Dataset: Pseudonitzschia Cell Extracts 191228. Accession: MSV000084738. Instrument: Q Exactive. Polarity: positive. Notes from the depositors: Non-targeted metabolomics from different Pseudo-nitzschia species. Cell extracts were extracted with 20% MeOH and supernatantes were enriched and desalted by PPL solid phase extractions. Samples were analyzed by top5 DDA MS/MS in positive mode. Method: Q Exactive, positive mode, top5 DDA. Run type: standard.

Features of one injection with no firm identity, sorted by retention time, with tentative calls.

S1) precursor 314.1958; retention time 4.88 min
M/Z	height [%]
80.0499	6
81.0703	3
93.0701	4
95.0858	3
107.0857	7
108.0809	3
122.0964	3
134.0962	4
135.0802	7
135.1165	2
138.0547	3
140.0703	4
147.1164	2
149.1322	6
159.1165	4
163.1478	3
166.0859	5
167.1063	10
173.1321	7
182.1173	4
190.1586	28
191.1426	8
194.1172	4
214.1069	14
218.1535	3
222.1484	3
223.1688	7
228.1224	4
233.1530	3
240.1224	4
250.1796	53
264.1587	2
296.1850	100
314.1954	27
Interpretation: C16H28NO5+; most likely C16H27NO5 as [M+H]+. No structure assigned.

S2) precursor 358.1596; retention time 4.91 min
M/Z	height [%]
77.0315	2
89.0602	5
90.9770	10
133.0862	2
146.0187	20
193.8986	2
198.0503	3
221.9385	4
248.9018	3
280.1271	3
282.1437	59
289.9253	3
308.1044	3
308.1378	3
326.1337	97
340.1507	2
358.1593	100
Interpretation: Losses from the precursor: CH4O to 326.1337. Candidate ion formulas, none certain: C17H29NO3PS+, score 0.10. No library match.

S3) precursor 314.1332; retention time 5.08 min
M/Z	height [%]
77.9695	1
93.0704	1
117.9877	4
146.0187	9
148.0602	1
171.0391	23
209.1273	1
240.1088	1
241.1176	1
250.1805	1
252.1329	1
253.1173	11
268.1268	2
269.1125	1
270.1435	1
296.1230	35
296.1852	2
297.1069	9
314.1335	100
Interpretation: Losses from the precursor: NH3 to 297.1069, H2O to 296.1230. No confident formula. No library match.

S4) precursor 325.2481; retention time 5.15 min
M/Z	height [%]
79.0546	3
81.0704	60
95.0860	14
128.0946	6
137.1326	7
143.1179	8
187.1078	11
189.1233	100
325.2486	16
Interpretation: [M+H]+ of C18H32N2O3; best candidate, uncertain: CC1(C)C2CCC1(C)C(OC(=O)CN1CCN(CCO)CC1)C2. (p = 0.67).
Peaks:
  325.2486 C18H33N2O3+ (precursor)
  189.1233 C8H17N2O3+
  187.1078 C8H15N2O3+
  143.1179 C7H15N2O+
  137.1326 C10H17+
  95.0860 C7H11+
  81.0704 C6H9+
Structure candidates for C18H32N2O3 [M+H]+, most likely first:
  CC1(C)C2CCC1(C)C(OC(=O)CN1CCN(CCO)CC1)C2, p=0.67
  none of these, p=0.33

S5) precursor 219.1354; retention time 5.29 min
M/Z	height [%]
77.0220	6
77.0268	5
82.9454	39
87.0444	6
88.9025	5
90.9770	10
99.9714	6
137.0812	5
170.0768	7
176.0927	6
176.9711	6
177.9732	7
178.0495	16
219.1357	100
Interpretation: No confident formula. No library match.

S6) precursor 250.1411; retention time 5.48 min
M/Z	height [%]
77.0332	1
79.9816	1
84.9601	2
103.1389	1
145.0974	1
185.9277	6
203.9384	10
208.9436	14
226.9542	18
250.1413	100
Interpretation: Reads as inorganic or metal-containing ion. (p = 0.80)

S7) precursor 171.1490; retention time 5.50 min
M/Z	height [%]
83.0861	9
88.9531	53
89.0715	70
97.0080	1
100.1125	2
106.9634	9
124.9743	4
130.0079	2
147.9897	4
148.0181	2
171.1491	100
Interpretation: Best ion formula, uncertain: C9H19N2O+. The call may need more than this one scan. (p = 0.75).
Peaks:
  171.1491 C9H19N2O+ (precursor)
  89.0715 C3H9N2O+
  83.0861 C6H11+
Structure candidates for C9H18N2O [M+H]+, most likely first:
  2-amino-N-cyclohexylpropanamide, CC(N)C(=O)NC1CCCCC1, p=0.06
  2-(methylamino)-N-(1-methylcyclopentyl)acetamide, CNCC(=O)NC1(C)CCCC1, p=0.03
  1-Cyclohexyl-3-ethylurea, CCNC(=O)NC1CCCCC1, p=0.03
  none of these, p=0.88

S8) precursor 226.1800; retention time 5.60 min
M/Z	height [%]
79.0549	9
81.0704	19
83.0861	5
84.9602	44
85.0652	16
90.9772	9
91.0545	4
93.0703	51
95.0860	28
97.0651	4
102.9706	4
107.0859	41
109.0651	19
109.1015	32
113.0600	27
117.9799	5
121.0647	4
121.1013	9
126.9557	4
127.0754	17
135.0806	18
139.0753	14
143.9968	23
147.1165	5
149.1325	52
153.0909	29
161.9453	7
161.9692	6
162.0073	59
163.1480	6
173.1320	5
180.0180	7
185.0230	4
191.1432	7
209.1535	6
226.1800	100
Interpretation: Best ion formula, uncertain: C13H24NO2+. (p = 0.70).
Peaks:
  226.1800 C13H24NO2+ (precursor)
  209.1535 C13H21O2+
  191.1432 C13H19O+
  173.1320 C13H17+
  163.1480 C12H19+
  153.0909 C9H13O2+
  149.1325 C11H17+
  147.1165 C11H15+
  139.0753 C8H11O2+
  127.0754 C7H11O2+
  121.1013 C9H13+
  121.0647 C8H9O+
  113.0600 C6H9O2+
  109.1015 C8H13+
  109.0651 C7H9O+
  107.0859 C8H11+
  97.0651 C6H9O+
  95.0860 C7H11+
  93.0703 C7H9+
  91.0545 C7H7+
  85.0652 C5H9O+
  83.0861 C6H11+
  81.0704 C6H9+
  79.0549 C6H7+

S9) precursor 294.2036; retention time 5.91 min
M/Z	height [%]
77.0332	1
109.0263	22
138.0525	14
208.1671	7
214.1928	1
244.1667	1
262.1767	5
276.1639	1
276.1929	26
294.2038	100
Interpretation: Best ion formula, uncertain: C15H29NNaO3+. (p = 0.84).
Peaks:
  294.2038 C15H29NNaO3+ (precursor)
  208.1671 C11H23NNaO+
  138.0525 C5H9NNaO2+
  109.0263 C4H6NaO2+

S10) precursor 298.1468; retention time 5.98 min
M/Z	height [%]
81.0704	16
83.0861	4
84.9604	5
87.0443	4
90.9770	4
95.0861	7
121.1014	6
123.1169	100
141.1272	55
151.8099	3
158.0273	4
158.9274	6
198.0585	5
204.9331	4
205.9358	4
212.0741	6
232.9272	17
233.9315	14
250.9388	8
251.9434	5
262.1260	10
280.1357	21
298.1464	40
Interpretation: Best ion formula, uncertain: C15H24NO3S+. (p = 0.84).
Peaks:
  298.1464 C15H24NO3S+ (precursor)
  262.1260 C15H20NOS+
  212.0741 C10H14NO2S+
  198.0585 C9H12NO2S+
  158.0273 C6H8NO2S+
  141.1272 C9H17O+
  123.1169 C9H15+
  121.1014 C9H13+
  95.0861 C7H11+
  81.0704 C6H9+

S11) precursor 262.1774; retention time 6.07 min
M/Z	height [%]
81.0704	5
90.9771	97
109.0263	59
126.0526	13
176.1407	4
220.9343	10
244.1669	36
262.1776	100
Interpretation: Best ion formula, uncertain: C14H25NNaO2+. Class: Carboxylic acids and derivatives. (p = 0.71).
Peaks:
  262.1776 C14H25NNaO2+ (precursor)
  244.1669 C14H23NNaO+
  126.0526 C4H9NNaO2+
  109.0263 C4H6NaO2+
  81.0704 C6H9+

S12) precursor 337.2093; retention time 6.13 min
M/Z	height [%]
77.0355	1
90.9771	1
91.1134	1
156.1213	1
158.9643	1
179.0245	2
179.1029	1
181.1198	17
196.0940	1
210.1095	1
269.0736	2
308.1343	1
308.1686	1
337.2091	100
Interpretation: Best ion formula, uncertain: C16H30N2NaO4+. (p = 0.65).
Peaks:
  337.2091 C16H30N2NaO4+ (precursor)
  196.0940 C8H15NNaO3+
  181.1198 C9H18NaO2+
  179.1029 C6H15N2O4+

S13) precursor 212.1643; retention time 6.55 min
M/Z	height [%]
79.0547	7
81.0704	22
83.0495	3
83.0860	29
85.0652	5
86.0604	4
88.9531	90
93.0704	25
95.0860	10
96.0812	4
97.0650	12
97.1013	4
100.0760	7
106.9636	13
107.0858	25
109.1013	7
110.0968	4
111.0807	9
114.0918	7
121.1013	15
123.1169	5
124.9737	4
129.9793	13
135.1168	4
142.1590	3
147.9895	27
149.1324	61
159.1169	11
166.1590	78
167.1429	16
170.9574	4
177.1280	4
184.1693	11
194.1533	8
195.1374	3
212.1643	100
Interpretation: Ion formula C12H22NO2+; adduct and structure open. (p = 1.00).
Peaks:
  212.1643 C12H22NO2+ (precursor)
  184.1693 C11H22NO+
  177.1280 C12H17O+
  167.1429 C11H19O+
  166.1590 C11H20N+
  159.1169 C12H15+
  149.1324 C11H17+
  135.1168 C10H15+
  123.1169 C9H15+
  121.1013 C9H13+
  114.0918 C6H12NO+
  111.0807 C7H11O+
  110.0968 C7H12N+
  109.1013 C8H13+
  107.0858 C8H11+
  100.0760 C5H10NO+
  97.1013 C7H13+
  97.0650 C6H9O+
  96.0812 C6H10N+
  95.0860 C7H11+
  93.0704 C7H9+
  86.0604 C4H8NO+
  85.0652 C5H9O+
  83.0860 C6H11+
  81.0704 C6H9+
  79.0547 C6H7+
Structure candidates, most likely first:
  azacyclotridecane-2,13-dione, O=C1CCCCCCCCCCC(=O)N1 as [M+H]+, p=0.16
  12-amino-12-oxododecanoic acid, NC(=O)CCCCCCCCCCC(=O)O as [M+H-H2O]+ (in silico), p=0.09
  none of these, p=0.75

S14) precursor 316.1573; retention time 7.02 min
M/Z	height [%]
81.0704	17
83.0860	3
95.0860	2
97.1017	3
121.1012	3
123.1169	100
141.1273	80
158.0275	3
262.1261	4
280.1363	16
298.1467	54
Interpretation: C15H26NO4S+; most likely C15H25NO4S as [M+H]+. No structure assigned. (p = 0.87).
Peaks:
  280.1363 C15H22NO2S+
  262.1261 C15H20NOS+
  141.1273 C9H17O+
  123.1169 C9H15+
  81.0704 C6H9+

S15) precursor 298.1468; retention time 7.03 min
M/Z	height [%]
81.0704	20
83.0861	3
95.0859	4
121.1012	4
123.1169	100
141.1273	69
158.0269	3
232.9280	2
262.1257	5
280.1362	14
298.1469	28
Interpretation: Best ion formula, uncertain: C15H24NO3S+. (p = 0.84).
Peaks:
  298.1469 C15H24NO3S+ (precursor)
  280.1362 C15H22NO2S+
  262.1257 C15H20NOS+
  141.1273 C9H17O+
  123.1169 C9H15+
  81.0704 C6H9+

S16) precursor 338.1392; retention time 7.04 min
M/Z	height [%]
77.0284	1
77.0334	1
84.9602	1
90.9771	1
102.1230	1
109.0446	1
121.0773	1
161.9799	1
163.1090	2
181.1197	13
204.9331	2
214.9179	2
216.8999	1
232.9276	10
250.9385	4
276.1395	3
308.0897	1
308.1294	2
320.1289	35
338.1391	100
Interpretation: Best ion formula, uncertain: C15H25NNaO4S+. (p = 0.54).
Peaks:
  338.1391 C15H25NNaO4S+ (precursor)
  320.1289 C15H23NNaO3S+
  308.1294 C14H23NNaO3S+
  276.1395 C14H23NNaOS+
  181.1197 C9H18NaO2+
  163.1090 C9H16NaO+
